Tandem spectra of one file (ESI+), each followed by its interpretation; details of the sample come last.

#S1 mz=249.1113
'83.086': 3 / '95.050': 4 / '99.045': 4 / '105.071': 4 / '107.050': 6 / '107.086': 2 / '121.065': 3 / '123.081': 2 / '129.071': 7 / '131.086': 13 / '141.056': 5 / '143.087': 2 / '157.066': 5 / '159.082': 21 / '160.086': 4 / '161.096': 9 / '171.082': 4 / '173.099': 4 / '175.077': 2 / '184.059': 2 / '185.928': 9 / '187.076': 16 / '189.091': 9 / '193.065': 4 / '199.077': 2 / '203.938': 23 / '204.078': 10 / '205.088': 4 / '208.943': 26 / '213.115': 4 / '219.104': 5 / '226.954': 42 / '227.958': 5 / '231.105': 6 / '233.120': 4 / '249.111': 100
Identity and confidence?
Ion formula C14H17O4+; adduct and structure open. Eluted at 119 s.

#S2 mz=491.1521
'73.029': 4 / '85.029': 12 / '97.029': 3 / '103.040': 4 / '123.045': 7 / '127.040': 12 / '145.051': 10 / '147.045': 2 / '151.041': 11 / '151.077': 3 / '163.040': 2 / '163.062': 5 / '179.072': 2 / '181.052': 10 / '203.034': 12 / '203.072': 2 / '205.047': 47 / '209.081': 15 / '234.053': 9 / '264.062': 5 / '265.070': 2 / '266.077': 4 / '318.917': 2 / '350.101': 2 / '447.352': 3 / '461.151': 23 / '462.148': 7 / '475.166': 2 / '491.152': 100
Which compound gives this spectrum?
Best ion formula, uncertain: C22H28NaO11+. (p = 0.51). Eluted at 118 s.
Fragment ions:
  73.029 C3H5O2+
  85.029 C4H5O2+
  97.029 C5H5O2+
  103.040 C4H7O3+
  123.045 C7H7O2+
  163.040 C9H7O3+
  203.034 C11H7O4+
  205.047 C9H10NaO4+
  209.081 C11H13O4+
  265.070 C13H13O6+
  491.152 C22H28NaO11+ (precursor)

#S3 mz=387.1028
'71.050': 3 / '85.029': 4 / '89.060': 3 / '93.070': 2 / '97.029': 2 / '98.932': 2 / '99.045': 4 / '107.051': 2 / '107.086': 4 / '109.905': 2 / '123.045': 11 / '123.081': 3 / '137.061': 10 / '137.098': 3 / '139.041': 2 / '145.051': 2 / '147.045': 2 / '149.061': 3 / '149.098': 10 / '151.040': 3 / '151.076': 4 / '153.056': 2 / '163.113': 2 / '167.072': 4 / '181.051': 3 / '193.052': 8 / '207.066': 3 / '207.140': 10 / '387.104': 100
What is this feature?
Best ion formula, uncertain: C18H20NaO8+. This ion alone may not settle the call. Eluted at 124 s.

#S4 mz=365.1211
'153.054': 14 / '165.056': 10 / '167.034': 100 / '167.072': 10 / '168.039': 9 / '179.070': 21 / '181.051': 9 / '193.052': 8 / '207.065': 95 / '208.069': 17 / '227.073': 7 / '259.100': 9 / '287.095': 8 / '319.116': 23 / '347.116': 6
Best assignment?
Best ion formula, uncertain: C18H21O8+. (p = 0.63). Eluted at 123 s.
Fragment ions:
  153.054 C8H9O3+
  167.034 C8H7O4+
  179.070 C10H11O3+
  207.065 C11H11O4+
  319.116 C17H19O6+

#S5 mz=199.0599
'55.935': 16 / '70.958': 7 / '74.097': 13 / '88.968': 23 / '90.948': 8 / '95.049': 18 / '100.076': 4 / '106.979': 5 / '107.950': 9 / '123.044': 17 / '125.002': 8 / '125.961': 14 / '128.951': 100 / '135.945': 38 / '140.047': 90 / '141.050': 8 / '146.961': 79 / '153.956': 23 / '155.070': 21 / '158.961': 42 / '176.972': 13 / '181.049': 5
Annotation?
Likely formula C9H10O5 ([M+H]+, ion C9H11O5+). Some main peaks are unassigned, so the spectrum may be mixed. Eluted at 122 s.

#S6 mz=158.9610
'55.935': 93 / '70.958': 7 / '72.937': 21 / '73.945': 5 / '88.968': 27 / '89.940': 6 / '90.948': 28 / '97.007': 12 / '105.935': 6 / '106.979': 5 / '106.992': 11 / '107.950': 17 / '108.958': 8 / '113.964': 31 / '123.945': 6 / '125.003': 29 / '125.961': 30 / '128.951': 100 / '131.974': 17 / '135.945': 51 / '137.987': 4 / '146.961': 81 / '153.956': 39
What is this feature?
Likely inorganic or metal-containing ion. (p = 0.80). Eluted at 115 s.

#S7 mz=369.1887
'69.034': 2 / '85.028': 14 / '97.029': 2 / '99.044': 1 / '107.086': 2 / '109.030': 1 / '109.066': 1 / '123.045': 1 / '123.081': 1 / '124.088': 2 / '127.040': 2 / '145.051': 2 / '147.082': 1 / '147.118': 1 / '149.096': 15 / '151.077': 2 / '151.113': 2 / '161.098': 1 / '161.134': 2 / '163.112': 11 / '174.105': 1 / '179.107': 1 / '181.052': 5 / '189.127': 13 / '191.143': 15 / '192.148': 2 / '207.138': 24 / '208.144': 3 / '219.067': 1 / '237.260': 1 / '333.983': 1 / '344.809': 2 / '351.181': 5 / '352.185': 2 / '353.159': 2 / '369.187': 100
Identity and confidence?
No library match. Formula candidates: C13H30N4O6P+ 0.11. Precursor loses C6H10O5 to 207.138, C6H12O6 to 189.127. Small ions: 151.077 C9H11O2+, 109.066 C7H9O+, 107.086 C8H11+, 85.028 C4H5O2+. Eluted at 123 s.

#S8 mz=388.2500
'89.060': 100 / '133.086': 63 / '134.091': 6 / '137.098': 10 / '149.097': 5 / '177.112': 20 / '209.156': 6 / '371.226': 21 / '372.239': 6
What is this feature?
Likely Octaethylene glycol, OCCOCCOCCOCCOCCOCCOCCOCCO (C16H34O9, [M+NH4]+). Likely class: Organooxygen compounds. (p = 0.87). Eluted at 118 s.
Fragment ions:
  89.060 C4H9O2+ from *CCOCCO
  133.086 C6H13O3+ from *CCOCCOCCO
  177.112 C8H17O4+ from *CCOCCOCCOCCO
  371.226 C16H35O9+
Structure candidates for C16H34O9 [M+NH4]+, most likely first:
  Octaethylene glycol, OCCOCCOCCOCCOCCOCCOCCOCCO 0.87
  other 0.13

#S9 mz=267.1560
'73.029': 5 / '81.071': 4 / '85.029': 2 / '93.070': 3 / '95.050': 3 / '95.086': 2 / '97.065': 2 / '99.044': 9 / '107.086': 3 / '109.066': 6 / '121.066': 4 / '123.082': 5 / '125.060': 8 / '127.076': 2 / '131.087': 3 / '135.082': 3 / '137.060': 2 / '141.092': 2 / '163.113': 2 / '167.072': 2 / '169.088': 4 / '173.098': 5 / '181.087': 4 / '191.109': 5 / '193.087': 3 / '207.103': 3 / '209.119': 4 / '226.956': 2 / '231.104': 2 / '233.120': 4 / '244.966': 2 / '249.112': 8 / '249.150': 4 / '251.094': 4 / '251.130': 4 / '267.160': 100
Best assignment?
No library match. No formula scored well. Small ions: 131.087 C10H11+, 127.076 C7H11O2+, 95.086 C7H11+, 85.029 C4H5O2+, 81.071 C6H9+, 73.029 C3H5O2+. Eluted at 124 s.

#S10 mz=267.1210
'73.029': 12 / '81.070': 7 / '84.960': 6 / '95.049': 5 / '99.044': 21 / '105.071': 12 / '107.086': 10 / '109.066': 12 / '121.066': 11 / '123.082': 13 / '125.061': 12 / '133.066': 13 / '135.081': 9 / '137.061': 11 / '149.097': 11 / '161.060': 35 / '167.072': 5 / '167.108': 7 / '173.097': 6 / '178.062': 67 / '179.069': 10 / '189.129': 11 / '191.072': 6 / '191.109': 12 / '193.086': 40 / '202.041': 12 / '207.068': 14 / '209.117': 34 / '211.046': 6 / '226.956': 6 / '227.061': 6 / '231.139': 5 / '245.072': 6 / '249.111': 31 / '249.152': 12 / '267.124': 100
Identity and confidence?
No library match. Formula candidates: C14H19O5+ 0.86. Top candidate: [M+H]+ of C14H18O5. Under C14H19O5+: main product ions: 249.111 C14H17O4+, 209.117 C12H17O3+, 193.086 C11H13O3+, 173.097 C12H13O+, 167.108 C10H15O2+, 161.060 C10H9O2+, 137.061 C8H9O2+, 135.081 C9H11O+, 125.061 C7H9O2+, 123.082 C8H11O+, 121.066 C8H9O+, 109.066 C7H9O+, 107.086 C8H11+, 105.071 C8H9+, 99.044 C5H7O2+, 95.049 C6H7O+, 81.070 C6H9+, 73.029 C3H5O2+. Precursor loses H2O to 249.111. Eluted at 117 s.

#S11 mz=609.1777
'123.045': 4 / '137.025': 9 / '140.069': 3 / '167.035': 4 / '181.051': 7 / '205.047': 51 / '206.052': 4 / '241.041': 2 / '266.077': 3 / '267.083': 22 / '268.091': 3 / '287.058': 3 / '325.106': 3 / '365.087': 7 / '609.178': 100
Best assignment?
Likely formula C26H34O15 ([M+Na]+, ion C26H34NaO15+). (p = 0.75). Eluted at 117 s.
Fragment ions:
  123.045 C7H7O2+
  205.047 C9H10NaO4+
  267.083 C11H16NaO6+
  609.178 C26H34NaO15+ (precursor)
Structure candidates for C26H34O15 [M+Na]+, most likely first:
  COc1cc(C(=O)OCC2OC(Oc3c(OC)cc(C(O)C(O)CO)cc3OC)C(O)C(O)C2O)cc(OC)c1O (in silico) 0.12
  COc1cc(C(=O)OCC2OC(OC(CO)C(O)c3cc(OC)c(O)c(OC)c3)C(O)C(O)C2O)cc(OC)c1O 0.04
  other 0.84

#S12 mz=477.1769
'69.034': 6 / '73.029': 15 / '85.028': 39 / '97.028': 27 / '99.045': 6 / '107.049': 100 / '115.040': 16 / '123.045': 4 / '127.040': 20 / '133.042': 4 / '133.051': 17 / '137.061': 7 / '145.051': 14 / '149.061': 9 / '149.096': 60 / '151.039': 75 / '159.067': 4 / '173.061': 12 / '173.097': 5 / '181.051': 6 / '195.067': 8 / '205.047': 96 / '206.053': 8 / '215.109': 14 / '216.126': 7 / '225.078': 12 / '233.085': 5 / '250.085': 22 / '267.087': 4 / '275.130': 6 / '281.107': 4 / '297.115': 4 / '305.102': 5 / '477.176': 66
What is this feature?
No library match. No formula scored well. Small ions: 85.028 C4H5O2+, 73.029 C3H5O2+. Eluted at 120 s.

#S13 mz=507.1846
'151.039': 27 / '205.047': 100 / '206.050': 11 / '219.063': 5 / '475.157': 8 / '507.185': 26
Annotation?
Best ion formula, uncertain: C23H32NaO11+. (p = 0.73). Eluted at 119 s.
Fragment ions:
  151.039 C8H7O3+
  205.047 C9H10NaO4+
  219.063 C10H12NaO4+
  475.157 C22H28NaO10+
  507.185 C23H32NaO11+ (precursor)

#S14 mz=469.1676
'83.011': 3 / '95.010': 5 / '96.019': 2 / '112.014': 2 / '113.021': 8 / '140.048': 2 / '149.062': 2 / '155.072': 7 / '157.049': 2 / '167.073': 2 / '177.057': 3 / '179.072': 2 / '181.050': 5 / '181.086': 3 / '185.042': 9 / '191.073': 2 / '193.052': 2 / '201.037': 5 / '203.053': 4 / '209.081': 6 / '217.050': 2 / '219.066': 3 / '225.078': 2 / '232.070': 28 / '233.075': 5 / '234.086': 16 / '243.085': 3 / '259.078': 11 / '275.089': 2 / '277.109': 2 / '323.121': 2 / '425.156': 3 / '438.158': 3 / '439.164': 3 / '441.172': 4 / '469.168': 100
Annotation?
[M+Na]+ of C20H30O11; a weak lead is COc1cc(C=CCO)cc(OC)c1OC(CO)COC1OC(CO)C(O)C(O)C1O or something close to it. This scan alone may not settle the call. (p = 0.50). Eluted at 115 s.
Fragment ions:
  83.011 C2H4NaO2+
  95.010 C3H4NaO2+
  113.021 C3H6NaO3+
  157.049 C7H9O4+
  181.050 C9H9O4+
  181.086 C10H13O3+
  185.042 C6H10NaO5+
  201.037 C6H10NaO6+
  203.053 C6H12NaO6+
  209.081 C11H13O4+
  217.050 C12H9O4+
  219.066 C12H11O4+
  259.078 C9H16NaO7+
  275.089 C13H16NaO5+
  277.109 C15H17O5+
  441.172 C19H30NaO10+
  469.168 C20H30NaO11+ (precursor)
Structure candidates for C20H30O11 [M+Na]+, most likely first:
  COc1cc(C=CCO)cc(OC)c1OC(CO)COC1OC(CO)C(O)C(O)C1O 0.35
  other 0.65

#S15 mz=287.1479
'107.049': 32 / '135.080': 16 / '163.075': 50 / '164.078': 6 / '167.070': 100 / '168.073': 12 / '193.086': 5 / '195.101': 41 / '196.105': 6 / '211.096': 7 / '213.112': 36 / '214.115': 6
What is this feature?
Likely formula C14H22O6 ([M+H]+, ion C14H23O6+). (p = 0.86). Eluted at 117 s.
Fragment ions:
  107.049 C7H7O+
  135.080 C9H11O+
  167.070 C9H11O3+
  193.086 C11H13O3+
  195.101 C11H15O3+
  211.096 C11H15O4+
  213.112 C11H17O4+
Structure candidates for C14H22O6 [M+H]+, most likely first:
  COc1cc(CCCO)cc(OC)c1OC(CO)CO 0.14
  other 0.86

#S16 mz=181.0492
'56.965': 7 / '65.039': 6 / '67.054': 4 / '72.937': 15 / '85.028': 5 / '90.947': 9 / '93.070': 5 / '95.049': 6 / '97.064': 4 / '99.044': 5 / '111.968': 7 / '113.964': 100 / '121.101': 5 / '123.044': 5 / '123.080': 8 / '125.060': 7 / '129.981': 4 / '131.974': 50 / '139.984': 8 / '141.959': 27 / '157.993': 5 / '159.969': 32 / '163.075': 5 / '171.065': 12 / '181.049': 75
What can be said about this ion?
Ion formula C9H9O4+; adduct and structure open. Possibly formed in the source. Some main peaks are unassigned, so the spectrum may be mixed. Eluted at 116 s.

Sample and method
Species: Homo sapiens
Acquired on: Q Exactive
Preparation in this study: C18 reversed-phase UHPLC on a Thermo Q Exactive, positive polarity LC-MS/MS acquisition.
Material: feces
Method: C18 RP-UHPLC, positive mode, Q Exactive
Data set: ONR HumanStudy
